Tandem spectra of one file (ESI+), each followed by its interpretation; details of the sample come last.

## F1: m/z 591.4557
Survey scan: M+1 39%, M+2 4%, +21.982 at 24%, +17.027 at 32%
# +, <10%
137.059 [C8H9O2+]	195.098 [C9H16NaO3+]	217.015	235.129 [C12H20NaO3+]	317.207	573.445 [C34H62NaO5+ (H2O lost)]
# ++, 10-40%
335.217 [C18H32NaO4+]
# +++, >40%
591.455 [C34H64NaO6+ (precursor)]
-> C34H64NaO6+; most likely C34H64O6 as [M+Na]+. No structure assigned. This ion alone may not settle the call. Retention 546 s. Energy setting: 27.

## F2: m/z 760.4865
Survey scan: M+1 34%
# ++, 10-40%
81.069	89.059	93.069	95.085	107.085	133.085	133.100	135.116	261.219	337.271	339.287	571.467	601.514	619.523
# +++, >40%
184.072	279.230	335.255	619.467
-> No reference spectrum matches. Formula: undetermined. Precursor loses C2H8NO4P to 619.467. Fragments with one fitting formula: 133.100 C10H13+, 107.085 C8H11+, 95.085 C7H11+, 93.069 C7H9+, 89.059 C4H9O2+, 81.069 C6H9+. Retention 546 s. Energy setting: 27.

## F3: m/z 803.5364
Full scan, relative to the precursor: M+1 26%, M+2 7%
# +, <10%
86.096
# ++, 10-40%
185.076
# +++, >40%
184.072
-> The ion is C46H77NO8P+. Class: Glycerophospholipids. The selected precursor is its M+1 isotope peak. Retention 544 s. Energy setting: 27.

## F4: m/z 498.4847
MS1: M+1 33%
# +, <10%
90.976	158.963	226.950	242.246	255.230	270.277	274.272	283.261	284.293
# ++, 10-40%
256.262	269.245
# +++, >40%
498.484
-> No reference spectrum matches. Formula candidates: C31H64NO3+ 0.50. Retention 544 s. Energy setting: 27.

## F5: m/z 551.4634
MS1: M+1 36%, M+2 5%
# ++, 10-40%
81.069 [C6H9+]	93.069 [C7H9+]	95.085 [C7H11+]	97.101 [C7H13+]	99.080 [C6H11O+]	109.101 [C8H13+]	133.100 [C10H13+]	135.116 [C10H15+]	149.131 [C11H17+]	161.131 [C12H17+]	163.111 [C11H15O+]	177.126 [C12H17O+]	179.142 [C12H19O+]	239.234 [C16H31O+]	259.203 [C18H27O+]
# +++, >40%
151.111 [C10H15O+]	277.214 [C18H29O2+]	295.224 [C18H31O3+]
-> Tentative composition C34H63O5+. Retention 544 s. Energy setting: 27.

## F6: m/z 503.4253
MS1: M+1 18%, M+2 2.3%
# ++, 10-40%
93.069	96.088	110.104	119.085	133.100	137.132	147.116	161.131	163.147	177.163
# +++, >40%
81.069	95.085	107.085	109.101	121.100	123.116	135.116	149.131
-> C32H56NO3+; most likely C32H52O3 as [M+NH4]+. No structure assigned. The selected precursor is its M+1 isotope peak. Retention 552 s. Energy setting: 27.

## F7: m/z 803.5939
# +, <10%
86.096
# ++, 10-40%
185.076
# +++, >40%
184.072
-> Likely the lipid PC 36:2;O (C44H84NO9P, [M+H]+). The selected precursor is its M+1 isotope peak. The spectrum may be mixed. Retention 550 s. Energy setting: 27.

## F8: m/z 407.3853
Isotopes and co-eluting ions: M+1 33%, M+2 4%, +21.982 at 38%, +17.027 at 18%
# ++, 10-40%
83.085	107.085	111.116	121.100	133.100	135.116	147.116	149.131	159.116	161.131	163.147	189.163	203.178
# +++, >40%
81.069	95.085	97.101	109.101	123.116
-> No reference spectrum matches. Formula candidates: C27H51O2+ 0.41. Fragments with one fitting formula: 163.147 C12H19+, 161.131 C12H17+, 159.116 C12H15+, 149.131 C11H17+, 147.116 C11H15+, 135.116 C10H15+, 133.100 C10H13+, 123.116 C9H15+, 121.100 C9H13+, 111.116 C8H15+, 109.101 C8H13+, 107.085 C8H11+, 97.101 C7H13+, 95.085 C7H11+, 83.085 C6H11+, 81.069 C6H9+. Retention 552 s. Energy setting: 27.

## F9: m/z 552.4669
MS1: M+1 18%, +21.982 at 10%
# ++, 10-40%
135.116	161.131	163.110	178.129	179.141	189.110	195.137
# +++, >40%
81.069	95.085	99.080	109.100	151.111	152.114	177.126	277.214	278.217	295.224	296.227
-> Tentative composition C34H63O5+. The selected precursor is its M+1 isotope peak. Retention 547 s. Energy setting: 27.

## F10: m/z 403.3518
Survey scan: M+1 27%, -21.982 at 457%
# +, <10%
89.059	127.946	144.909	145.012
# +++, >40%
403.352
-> Tentative composition C25H48NaO2+. This ion alone may not settle the call. Retention 544 s. Energy setting: 27.

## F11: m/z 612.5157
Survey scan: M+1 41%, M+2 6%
# +, <10%
93.069 [C7H9+]	95.085 [C7H11+]	99.080 [C6H11O+]	133.100 [C10H13+]	161.131 [C12H17+]	179.142 [C12H19O+]	259.204 [C18H27O+]	265.251 [C18H33O+]
# ++, 10-40%
81.069 [C6H9+]	135.116 [C10H15+]	149.131 [C11H17+]	151.111 [C10H15O+]	159.116 [C12H15+]	177.126 [C12H17O+]	213.147 [C12H21O3+]
# +++, >40%
195.137 [C12H19O2+]	277.214 [C18H29O2+]	295.224 [C18H31O3+]
-> C36H70NO6+; most likely C36H66O6 as [M+NH4]+. No structure assigned. Retention 545 s. Energy setting: 27.

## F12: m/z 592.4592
# +, <10%
81.069 [C6H9+]	107.085 [C8H11+]	109.101 [C8H13+]	121.101 [C9H13+]	123.116 [C9H15+]	135.116 [C10H15+]	149.132 [C11H17+]	159.116 [C12H15+]	177.126 [C12H17O+]	241.193 [C18H25+]
# ++, 10-40%
95.085 [C7H11+]	137.095 [C9H13O+]	259.204 [C18H27O+]	279.230 [C18H31O2+]	335.217 [C20H31O4+]	336.220
# +++, >40%
277.214 [C18H29O2+]	592.459 [C35H62NO6+ (precursor)]
-> Tentative composition C35H62NO6+. This ion alone may not settle the call. The spectrum may be mixed. Retention 548 s. Energy setting: 27.

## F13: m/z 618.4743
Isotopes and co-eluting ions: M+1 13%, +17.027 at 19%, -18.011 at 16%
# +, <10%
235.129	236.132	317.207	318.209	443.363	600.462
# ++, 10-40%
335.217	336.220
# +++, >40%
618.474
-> The ion is C36H66NaO6+. The selected precursor is its M+1 isotope peak. Retention 549 s. Energy setting: 27.

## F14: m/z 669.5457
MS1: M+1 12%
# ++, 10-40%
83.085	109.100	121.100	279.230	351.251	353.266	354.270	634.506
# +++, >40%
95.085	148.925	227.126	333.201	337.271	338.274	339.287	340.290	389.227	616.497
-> The ion is C39H74NO7+. The selected precursor is its M+1 isotope peak. Retention 543 s. Energy setting: 27.

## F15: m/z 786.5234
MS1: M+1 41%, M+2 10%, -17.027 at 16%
# +, <10%
81.069 [C6H9+]	95.085 [C7H11+]	121.100	133.100	161.132	335.255	372.881
# +++, >40%
184.072 [C5H15NO4P+]	597.483
-> Tentative composition C42H77NO10P+. Retention 541 s. Energy setting: 27.

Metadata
Sample origin: Helicoverpa armigera
Acquired on: Thermo Fusion Tribrid Orbitrap
Sample: time: mid response (12-24 h); treatment: artificial diet with rCanPI-7 protease inhibitor; medium: artificial diet; method: positive mode; material: whole larvae; chromatography: Reversed phase; ACQUITY UPLC HSS T3 (100 x 2.1mm,1.8um)
Project: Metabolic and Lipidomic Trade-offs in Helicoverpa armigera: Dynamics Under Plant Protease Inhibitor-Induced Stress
